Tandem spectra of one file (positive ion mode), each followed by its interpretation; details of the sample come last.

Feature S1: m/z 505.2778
109.1035; 8 | 133.0991; 8 | 145.1001; 7 = C11H13+ | 159.1158; 8 = C12H15+ | 171.1155; 9 = C13H15+ | 173.1323; 10 = C13H17+ | 185.0965; 8 | 187.1101; 6 = C13H15O+ | 211.1481; 6 = C16H19+ | 223.1472; 9 = C17H19+ | 229.1178; 7 | 239.1433; 24 = C17H19O+ | 241.1215; 10 = C16H17O2+ | 251.1785; 21 = C19H23+ | 269.1895; 35 = C19H25O+ | 279.1736; 51 = C20H23O+ | 280.1774; 6 | 297.1848; 100 = C20H25O2+ | 299.1617; 16 = C19H23O3+ | 315.1951; 12 = C20H27O3+ | 339.1995; 9 = C15H31O8+ | 357.2076; 41 | 399.2906; 7 | 439.3201; 6 | 453.3395; 13 | 471.3432; 17 | 488.3459; 14 | 489.3561; 12
ID: Ion formula probably C28H41O8+. Class: Prenol lipids. Confidence 0.83. tR 288 s.

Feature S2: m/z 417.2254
157.1020; 11 | 159.1193; 7 | 171.1181; 8 | 173.0949; 8 = C12H13O+ | 173.1308; 9 = C13H17+ | 185.0960; 12 = C13H13O+ | 195.1196; 7 | 211.1128; 9 | 213.1269; 13 = C15H17O+ | 223.1457; 9 = C17H19+ | 227.1400; 8 | 229.1221; 7 = C15H17O2+ | 237.1276; 8 = C17H17O+ | 239.1422; 20 = C17H19O+ | 241.1236; 14 | 241.1987; 7 | 251.1767; 16 = C19H23+ | 269.1889; 51 = C19H25O+ | 279.1725; 42 = C20H23O+ | 297.1833; 100 = C20H25O2+ | 298.1888; 13 | 299.1615; 12 = C19H23O3+ | 315.1969; 9 | 329.2115; 7 | 339.1953; 7 = C22H27O3+ loss of C2H6O3 | 357.2008; 23 | 399.3226; 8 | 417.2266; 7 = C24H33O6+ (precursor)
ID: C24H33O6+; most likely C24H32O6 as [M+H]+. No structure assigned. Confidence 0.76. tR 290 s.

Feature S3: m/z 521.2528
105.0334; 64 = C7H5O+ | 107.0865; 13 | 109.1012; 15 = C8H13+ | 157.1009; 11 = C12H13+ | 159.1149; 11 = C12H15+ | 171.1159; 10 = C13H15+ | 185.0925; 18 | 213.1257; 13 = C15H17O+ | 227.1427; 10 = C16H19O+ | 237.1282; 12 | 251.1784; 36 = C19H23+ | 269.1891; 45 = C19H25O+ | 279.1730; 100 = C20H23O+ | 280.1798; 17 = C20H24O+• | 297.1857; 56 | 311.2018; 9 | 339.1941; 24 = C22H27O3+ | 357.1998; 15 | 373.2104; 11 | 401.2042; 11 | 453.3284; 10 | 468.3186; 9 | 469.3275; 9 | 471.3578; 12 | 488.3456; 10 | 504.3375; 10 | 505.3489; 22 | 521.2574; 9
ID: Ion formula probably C31H37O7+. Confidence 0.65. tR 292 s.

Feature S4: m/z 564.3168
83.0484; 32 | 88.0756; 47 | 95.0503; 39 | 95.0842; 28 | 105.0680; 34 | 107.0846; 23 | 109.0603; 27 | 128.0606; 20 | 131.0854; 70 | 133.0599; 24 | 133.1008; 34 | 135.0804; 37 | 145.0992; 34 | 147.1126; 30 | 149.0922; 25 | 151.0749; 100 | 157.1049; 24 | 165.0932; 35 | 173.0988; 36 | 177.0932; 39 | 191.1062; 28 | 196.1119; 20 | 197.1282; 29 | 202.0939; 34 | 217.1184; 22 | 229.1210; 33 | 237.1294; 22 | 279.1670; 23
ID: Fragments with one fitting formula: 135.0804 C9H11O+, 131.0854 C10H11+, 107.0846 C8H11+, 95.0842 C7H11+, 88.0756 C4H10NO+. No formula scored well. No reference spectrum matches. tR 294 s.

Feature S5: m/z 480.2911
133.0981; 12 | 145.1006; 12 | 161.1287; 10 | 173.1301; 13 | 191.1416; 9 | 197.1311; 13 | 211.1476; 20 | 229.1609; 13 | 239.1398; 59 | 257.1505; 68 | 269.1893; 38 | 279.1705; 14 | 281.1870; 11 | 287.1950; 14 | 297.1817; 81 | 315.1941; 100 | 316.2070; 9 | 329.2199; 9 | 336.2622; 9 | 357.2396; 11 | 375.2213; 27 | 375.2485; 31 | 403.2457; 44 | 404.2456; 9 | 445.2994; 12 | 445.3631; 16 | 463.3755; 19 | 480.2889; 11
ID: Fragments with one fitting formula: 145.1006 C11H13+. No formula scored well. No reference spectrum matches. tR 301 s.

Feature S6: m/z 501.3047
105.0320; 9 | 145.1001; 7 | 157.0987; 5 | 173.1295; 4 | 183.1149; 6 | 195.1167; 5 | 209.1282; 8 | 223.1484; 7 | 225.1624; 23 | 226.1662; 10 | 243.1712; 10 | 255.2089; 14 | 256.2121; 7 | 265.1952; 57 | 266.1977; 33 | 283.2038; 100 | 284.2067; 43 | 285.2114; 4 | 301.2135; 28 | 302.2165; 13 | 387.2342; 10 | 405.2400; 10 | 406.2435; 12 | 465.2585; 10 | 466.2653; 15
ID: Neutral losses: H2O + NH3 to 466.2653. Fragments with one fitting formula: 145.1001 C11H13+. No formula scored well. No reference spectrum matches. tR 302 s.

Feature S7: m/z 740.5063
95.0841; 5 = C7H11+ | 119.0861; 4 | 121.1002; 17 | 147.1180; 5 | 159.0809; 5 | 163.1450; 5 | 215.1074; 5 | 229.1202; 10 = C15H17O2+ | 251.1765; 5 = C19H23+ | 269.1870; 46 = C19H25O+ | 270.1931; 7 | 271.2426; 43 | 272.2434; 5 | 279.1724; 10 = C20H23O+ | 289.2505; 55 = C20H33O+ | 290.2543; 8 | 297.1826; 100 = C20H25O2+ | 298.1888; 17 | 331.2598; 37 = C22H35O2+ | 332.2625; 6 | 349.2717; 21 = C22H37O3+ | 350.2715; 6 | 357.2088; 19 = C25H27NO+• | 366.2971; 12 = C22H40NO3+ | 374.2255; 7 | 384.3108; 96 = C22H42NO4+ | 385.3085; 11 = C26H41O2+
ID: Ion formula probably C44H70NO8+. Confidence 0.52. tR 316 s.

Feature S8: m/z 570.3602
81.0699; 31 = C6H9+ | 88.0725; 34 | 91.0524; 30 | 93.0687; 92 = C7H9+ | 95.0494; 29 = C6H7O+ | 95.0849; 19 = C7H11+ | 97.0650; 21 = C6H9O+ | 105.0699; 19 = C8H9+ | 107.0868; 100 | 113.0940; 19 | 117.0721; 32 | 119.0840; 40 = C9H11+ | 121.0988; 28 | 125.0949; 72 = C8H13O+ | 133.1040; 29 | 135.0852; 34 | 135.1219; 27 | 143.1047; 24 | 145.1012; 31 = C11H13+ | 146.1066; 21 | 157.1008; 19 = C12H13+ | 161.0977; 25 | 175.1469; 20 = C13H19+ | 183.1151; 22 = C14H15+ | 211.1564; 35 | 283.2123; 42 | 295.1237; 27 | 570.3554; 45 = C30H52NO9+ (precursor)
ID: The ion is C30H52NO9+. A better scan would help confirm this. Confidence 0.93. tR 322 s.

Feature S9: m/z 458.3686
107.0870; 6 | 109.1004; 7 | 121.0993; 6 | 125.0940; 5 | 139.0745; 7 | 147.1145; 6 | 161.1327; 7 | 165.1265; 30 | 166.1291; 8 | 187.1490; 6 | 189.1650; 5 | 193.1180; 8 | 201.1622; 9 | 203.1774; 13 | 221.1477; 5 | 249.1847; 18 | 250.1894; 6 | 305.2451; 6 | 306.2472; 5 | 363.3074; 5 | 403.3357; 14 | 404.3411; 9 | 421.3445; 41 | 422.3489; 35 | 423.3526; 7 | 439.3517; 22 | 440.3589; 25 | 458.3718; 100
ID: Neutral losses: H2O to 440.3589, 2 H2O to 422.3489. Fragments with one fitting formula: 109.1004 C8H13+. No formula scored well. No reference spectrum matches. tR 323 s.

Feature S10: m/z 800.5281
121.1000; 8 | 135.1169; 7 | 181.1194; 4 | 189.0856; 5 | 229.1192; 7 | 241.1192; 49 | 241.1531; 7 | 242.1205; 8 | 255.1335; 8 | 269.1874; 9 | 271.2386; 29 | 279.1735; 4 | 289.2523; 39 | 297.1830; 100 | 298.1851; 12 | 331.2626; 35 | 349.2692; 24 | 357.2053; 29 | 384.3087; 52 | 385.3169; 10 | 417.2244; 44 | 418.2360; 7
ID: Fragments with one fitting formula: 135.1169 C10H15+. No formula scored well. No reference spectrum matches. tR 325 s.

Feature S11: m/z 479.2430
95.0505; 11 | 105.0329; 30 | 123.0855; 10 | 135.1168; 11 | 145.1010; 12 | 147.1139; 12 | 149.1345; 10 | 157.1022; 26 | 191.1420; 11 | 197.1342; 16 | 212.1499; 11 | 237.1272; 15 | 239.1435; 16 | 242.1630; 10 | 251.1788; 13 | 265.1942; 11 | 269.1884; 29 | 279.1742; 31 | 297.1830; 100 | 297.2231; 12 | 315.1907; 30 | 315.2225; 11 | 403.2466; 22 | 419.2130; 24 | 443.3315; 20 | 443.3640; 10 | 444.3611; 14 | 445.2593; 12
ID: Ion formula probably C29H35O6+. A better scan would help confirm this. tR 332 s.

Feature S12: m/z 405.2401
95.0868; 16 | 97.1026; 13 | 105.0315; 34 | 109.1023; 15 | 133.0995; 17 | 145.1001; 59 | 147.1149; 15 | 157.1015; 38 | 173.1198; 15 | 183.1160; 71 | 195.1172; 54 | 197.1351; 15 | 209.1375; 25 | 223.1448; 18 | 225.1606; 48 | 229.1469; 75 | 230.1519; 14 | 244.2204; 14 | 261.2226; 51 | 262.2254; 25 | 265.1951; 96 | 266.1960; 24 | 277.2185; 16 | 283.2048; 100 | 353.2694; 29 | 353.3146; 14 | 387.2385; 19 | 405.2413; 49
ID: Ion formula probably C27H33O3+. A better scan would help confirm this. tR 333 s.

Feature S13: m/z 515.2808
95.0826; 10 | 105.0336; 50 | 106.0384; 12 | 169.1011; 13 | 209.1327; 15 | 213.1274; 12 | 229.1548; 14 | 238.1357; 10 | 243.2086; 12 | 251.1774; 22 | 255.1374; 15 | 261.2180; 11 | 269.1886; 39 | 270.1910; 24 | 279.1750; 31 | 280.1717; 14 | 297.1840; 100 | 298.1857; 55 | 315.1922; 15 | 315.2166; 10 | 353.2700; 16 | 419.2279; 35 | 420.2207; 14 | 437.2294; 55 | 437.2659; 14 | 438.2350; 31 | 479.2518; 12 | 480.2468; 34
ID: Fragments with one fitting formula: 169.1011 C13H13+. No formula scored well. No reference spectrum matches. tR 338 s.

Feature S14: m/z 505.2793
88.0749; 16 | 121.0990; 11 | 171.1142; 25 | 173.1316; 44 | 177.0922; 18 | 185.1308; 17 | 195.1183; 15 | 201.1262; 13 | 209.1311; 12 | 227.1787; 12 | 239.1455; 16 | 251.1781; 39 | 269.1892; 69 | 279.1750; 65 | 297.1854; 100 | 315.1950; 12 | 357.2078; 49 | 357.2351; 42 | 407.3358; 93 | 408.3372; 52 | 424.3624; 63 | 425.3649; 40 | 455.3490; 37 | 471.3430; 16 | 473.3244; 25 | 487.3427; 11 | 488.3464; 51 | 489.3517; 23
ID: Ion formula probably C28H41O8+. Much of the strong signal is not assigned to this ion. tR 342 s.

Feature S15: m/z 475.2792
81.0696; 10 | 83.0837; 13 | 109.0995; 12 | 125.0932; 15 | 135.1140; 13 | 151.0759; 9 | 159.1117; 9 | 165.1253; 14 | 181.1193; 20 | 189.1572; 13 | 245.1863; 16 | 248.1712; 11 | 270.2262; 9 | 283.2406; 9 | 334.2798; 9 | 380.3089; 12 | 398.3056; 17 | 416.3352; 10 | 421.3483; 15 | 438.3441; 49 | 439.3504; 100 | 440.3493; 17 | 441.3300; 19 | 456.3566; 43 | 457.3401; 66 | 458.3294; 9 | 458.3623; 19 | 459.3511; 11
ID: Ion formula probably C26H39N2O6+. This ion alone may not settle the call. Much of the strong signal is not assigned to this ion. tR 347 s.

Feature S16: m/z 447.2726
107.0495; 9 = C7H7O+ | 173.1294; 5 | 253.1940; 9 = C19H25+ | 271.2039; 36 = C19H27O+ | 272.2060; 5 | 281.1879; 21 = C20H25O+ | 289.1754; 4 | 299.1980; 100 = C20H27O2+ | 300.2032; 13 | 413.3015; 6
ID: Ion formula probably C26H39O6+. Confidence 0.86. tR 348 s.

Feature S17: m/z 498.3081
81.0695; 6 = C6H9+ | 95.0832; 7 | 97.1009; 6 = C7H13+ | 113.0979; 12 | 119.0859; 17 | 121.0997; 12 | 133.1042; 12 | 147.1141; 10 | 148.1212; 7 | 151.1510; 7 | 159.1185; 10 = C9H19S+ | 161.1370; 7 | 163.1441; 10 = C7H19N2O2+ | 173.1312; 11 = C13H17+ | 176.1521; 6 | 177.1603; 14 | 191.1767; 7 | 203.1431; 9 = C14H19O+ | 227.1337; 6 | 271.2398; 89 = C20H31+ | 281.1895; 6 | 289.2474; 100 = C15H33N2O3+ | 290.2573; 20 = C18H32N3+ | 297.1823; 11 = C12H29N2O4S+ | 313.1771; 7 | 463.2436; 6 | 463.2792; 7 | 481.2802; 21 = C24H41N4O4S+ loss of NH3
ID: Ion formula probably C24H44N5O4S+. Confidence 0.54. tR 354 s.

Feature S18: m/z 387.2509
81.0705; 7 | 107.0493; 6 = C7H7O+ | 107.0846; 6 = C8H11+ | 109.1012; 8 = C8H13+ | 121.1012; 6 | 135.1255; 5 | 149.0919; 5 | 159.1143; 5 | 161.0929; 8 | 163.1458; 6 | 173.0956; 7 = C12H13O+ | 175.1479; 5 = C13H19+ | 185.1329; 5 | 189.1287; 7 | 197.1313; 7 = C15H17+ | 199.1096; 6 = C14H15O+ | 199.1459; 5 = C15H19+ | 203.1040; 8 | 215.1410; 5 = C15H19O+ | 225.1250; 5 = C16H17O+ | 243.1358; 8 = C16H19O2+ | 253.1968; 12 | 271.2053; 18 = C19H27O+ | 281.1859; 12 | 282.2065; 5 | 299.1977; 100 = C20H27O2+ loss of C4H8O2 | 300.2072; 9 | 387.2516; 19 = C24H35O4+ (precursor)
ID: C24H35O4+; most likely C24H34O4 as [M+H]+. No structure assigned. Confidence 0.77. tR 356 s.

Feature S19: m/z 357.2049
121.1022; 11 | 149.0964; 8 | 161.0991; 14 | 171.1190; 10 | 173.0967; 8 | 181.0950; 8 | 185.0913; 9 | 189.0880; 20 | 201.1254; 8 = C14H17O+ | 203.1023; 14 | 209.1373; 9 | 210.1107; 23 | 213.1266; 45 = C15H17O+ | 215.1110; 10 | 227.1072; 10 | 227.1404; 20 = C16H19O+ | 228.1258; 26 | 229.1226; 23 | 241.1194; 92 = C16H17O2+ | 241.1604; 24 | 242.1253; 9 | 255.1379; 23 = C17H19O2+ | 269.1875; 45 = C19H25O+ loss of C3H4O3 | 279.1699; 9 | 297.1832; 100 = C20H25O2+ loss of C2H4O2 | 298.1904; 14 = C20H26O2+• | 315.1969; 12 | 357.2014; 18 = C22H29O4+ (precursor)
ID: Ion formula probably C22H29O4+. A better scan would help confirm this. Confidence 0.81. tR 356 s.

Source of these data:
Species: Euphorbia lathyris
Acquired on: Maxis II q-TOF
Preparation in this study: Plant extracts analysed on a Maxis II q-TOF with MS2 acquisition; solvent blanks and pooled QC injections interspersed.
Dataset: Various plant parts
MassIVE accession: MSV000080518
